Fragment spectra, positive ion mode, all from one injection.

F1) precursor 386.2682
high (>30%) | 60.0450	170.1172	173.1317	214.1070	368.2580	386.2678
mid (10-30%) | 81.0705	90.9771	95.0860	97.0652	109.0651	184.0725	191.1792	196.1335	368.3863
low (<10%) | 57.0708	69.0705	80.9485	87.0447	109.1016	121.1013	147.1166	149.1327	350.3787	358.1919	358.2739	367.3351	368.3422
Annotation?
C24H36NO3+; most likely C24H35NO3 as [M+H]+. No structure assigned. Retention time: 8.4 min.
Peak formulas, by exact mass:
  m/z 386.2678 C24H36NO3+ (precursor)
  m/z 368.2580 C24H34NO2+
  m/z 358.2739 C23H36NO2+
  m/z 196.1335 C11H18NO2+
  m/z 191.1792 C14H23+
  m/z 170.1172 C9H16NO2+
  m/z 149.1327 C11H17+
  m/z 147.1166 C11H15+
  m/z 121.1013 C9H13+
  m/z 109.1016 C8H13+
  m/z 109.0651 C7H9O+
  m/z 97.0652 C6H9O+
  m/z 95.0860 C7H11+
  m/z 87.0447 C4H7O2+
  m/z 81.0705 C6H9+
  m/z 69.0705 C5H9+
  m/z 60.0450 C2H6NO+
  m/z 57.0708 C4H9+

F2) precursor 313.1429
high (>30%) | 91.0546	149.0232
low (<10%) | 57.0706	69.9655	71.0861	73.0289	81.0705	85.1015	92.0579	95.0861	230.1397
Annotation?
Tentatively Benzyl butyl phthalate, CCCCOC(=O)c1ccccc1C(=O)OCc1ccccc1 or a related isomer (C19H20O4, [M+H]+). Retention time: 8.5 min.
Ranked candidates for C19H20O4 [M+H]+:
  Benzyl butyl phthalate, CCCCOC(=O)c1ccccc1C(=O)OCc1ccccc1 67%
  none of these 33%
Peak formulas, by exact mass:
  m/z 149.0232 C8H5O3+
  m/z 95.0861 C7H11+
  m/z 91.0546 C7H7+
  m/z 85.1015 C6H13+
  m/z 81.0705 C6H9+
  m/z 73.0289 C3H5O2+
  m/z 71.0861 C5H11+
  m/z 57.0706 C4H9+

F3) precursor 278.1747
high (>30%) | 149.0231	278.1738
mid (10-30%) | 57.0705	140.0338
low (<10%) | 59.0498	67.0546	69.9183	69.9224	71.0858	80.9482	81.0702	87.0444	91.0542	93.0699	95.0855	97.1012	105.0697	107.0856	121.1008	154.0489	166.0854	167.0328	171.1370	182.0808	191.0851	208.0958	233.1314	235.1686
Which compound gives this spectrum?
Precursor loses HNCO to 235.1686. Small ions: 149.0231 C8H5O3+, 95.0855 C7H11+, 91.0542 C7H7+, 81.0702 C6H9+, 59.0498 C3H7O+. Retention time: 8.4 min.

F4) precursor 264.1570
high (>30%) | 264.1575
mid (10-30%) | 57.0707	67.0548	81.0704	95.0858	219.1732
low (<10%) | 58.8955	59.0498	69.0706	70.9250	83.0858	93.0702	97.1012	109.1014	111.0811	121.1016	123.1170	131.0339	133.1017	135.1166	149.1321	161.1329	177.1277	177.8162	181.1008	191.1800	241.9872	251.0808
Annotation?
Likely siloxane background ion. This scan alone may not settle the call. Retention time: 8.4 min.

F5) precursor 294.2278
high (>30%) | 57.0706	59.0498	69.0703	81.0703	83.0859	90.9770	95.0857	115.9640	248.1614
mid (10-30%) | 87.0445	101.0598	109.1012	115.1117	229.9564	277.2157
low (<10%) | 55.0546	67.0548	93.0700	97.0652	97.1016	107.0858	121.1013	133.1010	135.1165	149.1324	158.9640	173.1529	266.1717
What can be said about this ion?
Best ion formula, uncertain: C14H32NO5+. Retention time: 8.6 min.
Peak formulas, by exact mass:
  m/z 149.1324 C11H17+
  m/z 135.1165 C10H15+
  m/z 133.1010 C10H13+
  m/z 121.1013 C9H13+
  m/z 115.1117 C7H15O+
  m/z 109.1012 C8H13+
  m/z 107.0858 C8H11+
  m/z 101.0598 C5H9O2+
  m/z 97.1016 C7H13+
  m/z 97.0652 C6H9O+
  m/z 95.0857 C7H11+
  m/z 93.0700 C7H9+
  m/z 87.0445 C4H7O2+
  m/z 83.0859 C6H11+
  m/z 81.0703 C6H9+
  m/z 69.0703 C5H9+
  m/z 67.0548 C5H7+
  m/z 59.0498 C3H7O+
  m/z 57.0706 C4H9+
  m/z 55.0546 C4H7+

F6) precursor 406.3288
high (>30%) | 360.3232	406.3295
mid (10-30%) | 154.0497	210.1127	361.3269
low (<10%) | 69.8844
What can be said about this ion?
C23H45NNaO3+; most likely C23H45NO3 as [M+Na]+. No structure assigned. Another ion of the same compound would help confirm this. Retention time: 8.6 min.
Peak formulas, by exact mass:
  m/z 406.3295 C23H45NNaO3+ (precursor)
  m/z 360.3232 C22H43NNaO+

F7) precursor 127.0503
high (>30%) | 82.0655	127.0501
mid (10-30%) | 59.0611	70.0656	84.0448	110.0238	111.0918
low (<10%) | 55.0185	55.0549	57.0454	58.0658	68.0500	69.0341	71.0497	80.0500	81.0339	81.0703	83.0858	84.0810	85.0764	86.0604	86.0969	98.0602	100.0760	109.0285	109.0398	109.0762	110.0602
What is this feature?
C5H7N2O2+; most likely C5H6N2O2 as [M+H]+. No structure assigned. Retention time: 8.6 min.

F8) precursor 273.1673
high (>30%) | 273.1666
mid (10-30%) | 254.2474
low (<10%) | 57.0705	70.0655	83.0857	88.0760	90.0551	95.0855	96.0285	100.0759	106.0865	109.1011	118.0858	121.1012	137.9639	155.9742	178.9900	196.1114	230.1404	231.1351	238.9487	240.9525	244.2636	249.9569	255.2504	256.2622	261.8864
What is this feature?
Small ions: 121.1012 C9H13+, 109.1011 C8H13+, 106.0865 C4H12NO2+, 100.0759 C5H10NO+, 95.0855 C7H11+, 88.0760 C4H10NO+, 83.0857 C6H11+, 57.0705 C4H9+. Retention time: 8.4 min.

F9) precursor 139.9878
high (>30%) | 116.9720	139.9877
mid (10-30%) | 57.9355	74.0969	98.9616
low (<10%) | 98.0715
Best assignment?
Reads as nickel adduct ion (NiC4H6N2+). Retention time: 8.6 min.

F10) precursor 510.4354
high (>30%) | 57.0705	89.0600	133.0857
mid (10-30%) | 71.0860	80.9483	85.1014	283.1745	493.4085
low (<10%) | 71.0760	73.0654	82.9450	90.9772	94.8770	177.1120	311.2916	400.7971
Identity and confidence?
Tentatively CCCCCCCCCCCCCCCOCCOCCOCCOCCOCCOCCO or a related isomer (C27H56O7, [M+NH4]+). Retention time: 8.4 min.
Ranked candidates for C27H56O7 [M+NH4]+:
  CCCCCCCCCCCCCCCOCCOCCOCCOCCOCCOCCO 64%
  none of these 36%
Peak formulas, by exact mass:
  m/z 85.1014 C6H13+
  m/z 73.0654 C4H9O+
  m/z 71.0860 C5H11+
  m/z 57.0705 C4H9+

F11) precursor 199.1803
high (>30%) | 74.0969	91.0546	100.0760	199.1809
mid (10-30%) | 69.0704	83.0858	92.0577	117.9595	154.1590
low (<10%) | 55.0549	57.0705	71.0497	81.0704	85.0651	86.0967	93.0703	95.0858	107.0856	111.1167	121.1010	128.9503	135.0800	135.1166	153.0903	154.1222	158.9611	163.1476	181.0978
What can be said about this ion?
Best ion formula, uncertain: C11H23N2O+. Retention time: 8.5 min.
Peak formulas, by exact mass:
  m/z 199.1809 C11H23N2O+ (precursor)
  m/z 154.1590 C10H20N+
  m/z 154.1222 C9H16NO+
  m/z 135.1166 C10H15+
  m/z 121.1010 C9H13+
  m/z 111.1167 C8H15+
  m/z 107.0856 C8H11+
  m/z 100.0760 C5H10NO+
  m/z 95.0858 C7H11+
  m/z 93.0703 C7H9+
  m/z 91.0546 C7H7+
  m/z 86.0967 C5H12N+
  m/z 85.0651 C5H9O+
  m/z 83.0858 C6H11+
  m/z 81.0704 C6H9+
  m/z 74.0969 C4H12N+
  m/z 71.0497 C4H7O+
  m/z 69.0704 C5H9+
  m/z 57.0705 C4H9+
  m/z 55.0549 C4H7+

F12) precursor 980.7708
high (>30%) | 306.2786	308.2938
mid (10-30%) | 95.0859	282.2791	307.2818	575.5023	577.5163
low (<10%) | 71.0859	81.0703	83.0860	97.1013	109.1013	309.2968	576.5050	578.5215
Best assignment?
Small ions: 109.1013 C8H13+, 95.0859 C7H11+, 81.0703 C6H9+, 71.0859 C5H11+. Retention time: 8.7 min.

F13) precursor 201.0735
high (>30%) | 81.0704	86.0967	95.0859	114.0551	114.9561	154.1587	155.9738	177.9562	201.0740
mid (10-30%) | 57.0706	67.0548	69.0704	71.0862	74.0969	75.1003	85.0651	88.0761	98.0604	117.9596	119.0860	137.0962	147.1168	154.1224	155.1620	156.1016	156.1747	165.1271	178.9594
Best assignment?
Small ions: 98.0604 C5H8NO+, 85.0651 C5H9O+, 71.0862 C5H11+, 69.0704 C5H9+. Retention time: 8.4 min.

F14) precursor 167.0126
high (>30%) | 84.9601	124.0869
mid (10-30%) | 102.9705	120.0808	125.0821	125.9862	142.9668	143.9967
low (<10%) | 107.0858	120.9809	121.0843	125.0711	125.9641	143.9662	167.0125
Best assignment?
Reads as calcium adduct ion (CaC5H7N2O2+). This scan alone may not settle the call. Retention time: 8.4 min.

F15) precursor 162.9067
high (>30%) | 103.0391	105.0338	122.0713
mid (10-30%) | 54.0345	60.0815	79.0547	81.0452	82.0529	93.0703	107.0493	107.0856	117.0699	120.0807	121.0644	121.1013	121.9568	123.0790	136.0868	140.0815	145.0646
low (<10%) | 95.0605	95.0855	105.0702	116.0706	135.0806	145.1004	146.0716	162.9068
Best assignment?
Not annotated. Retention time: 8.6 min.

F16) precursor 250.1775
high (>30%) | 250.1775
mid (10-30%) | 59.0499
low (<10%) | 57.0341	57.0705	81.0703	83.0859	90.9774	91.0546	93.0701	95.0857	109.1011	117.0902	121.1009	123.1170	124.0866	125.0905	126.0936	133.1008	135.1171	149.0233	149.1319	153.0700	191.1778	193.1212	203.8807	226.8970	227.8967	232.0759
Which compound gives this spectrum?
C13H25NNaO2+; most likely C13H25NO2 as [M+Na]+. No structure assigned. Another ion of the same compound would help confirm this. Retention time: 8.6 min.
Peak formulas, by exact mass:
  m/z 250.1775 C13H25NNaO2+ (precursor)
  m/z 193.1212 C10H18NaO2+
  m/z 149.1319 C11H17+
  m/z 135.1171 C10H15+
  m/z 133.1008 C10H13+
  m/z 123.1170 C9H15+
  m/z 121.1009 C9H13+
  m/z 117.0902 C6H13O2+
  m/z 109.1011 C8H13+
  m/z 95.0857 C7H11+
  m/z 93.0701 C7H9+
  m/z 91.0546 C7H7+
  m/z 83.0859 C6H11+
  m/z 81.0703 C6H9+
  m/z 59.0499 C3H7O+
  m/z 57.0705 C4H9+
  m/z 57.0341 C3H5O+

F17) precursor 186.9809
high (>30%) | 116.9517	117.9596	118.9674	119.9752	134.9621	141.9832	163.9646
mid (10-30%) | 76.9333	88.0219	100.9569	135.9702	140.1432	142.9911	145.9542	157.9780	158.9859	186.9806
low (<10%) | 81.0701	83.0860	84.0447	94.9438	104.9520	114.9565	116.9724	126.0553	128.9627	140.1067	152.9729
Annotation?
Likely inorganic or metal-containing ion. Retention time: 8.4 min.

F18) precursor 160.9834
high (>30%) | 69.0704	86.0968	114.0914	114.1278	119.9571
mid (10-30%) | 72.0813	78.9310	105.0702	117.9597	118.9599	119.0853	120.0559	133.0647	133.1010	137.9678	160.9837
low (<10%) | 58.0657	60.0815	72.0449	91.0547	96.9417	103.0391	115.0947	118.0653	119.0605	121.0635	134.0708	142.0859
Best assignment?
Unassigned. Retention time: 8.5 min.

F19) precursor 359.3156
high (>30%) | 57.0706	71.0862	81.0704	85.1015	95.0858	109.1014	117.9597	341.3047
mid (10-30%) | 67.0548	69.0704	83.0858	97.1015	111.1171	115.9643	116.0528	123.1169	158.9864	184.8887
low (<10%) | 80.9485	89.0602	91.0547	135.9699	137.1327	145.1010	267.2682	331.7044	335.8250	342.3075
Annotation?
Likely the lipid MG 18:0 (C21H42O4, [M+H]+). Retention time: 8.6 min.
Peak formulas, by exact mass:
  m/z 341.3047 C21H41O3+
  m/z 267.2682 C18H35O+
  m/z 145.1010 C11H13+
  m/z 137.1327 C10H17+
  m/z 123.1169 C9H15+
  m/z 111.1171 C8H15+
  m/z 109.1014 C8H13+
  m/z 97.1015 C7H13+
  m/z 95.0858 C7H11+
  m/z 91.0547 C7H7+
  m/z 85.1015 C6H13+
  m/z 83.0858 C6H11+
  m/z 81.0704 C6H9+
  m/z 71.0862 C5H11+
  m/z 69.0704 C5H9+
  m/z 67.0548 C5H7+
  m/z 57.0706 C4H9+

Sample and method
Mass spectrometer: Q Exactive
Method: C18 positive ESI Q Exactive Plus
Run type: standard
Project: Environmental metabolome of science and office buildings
Keywords: built environment
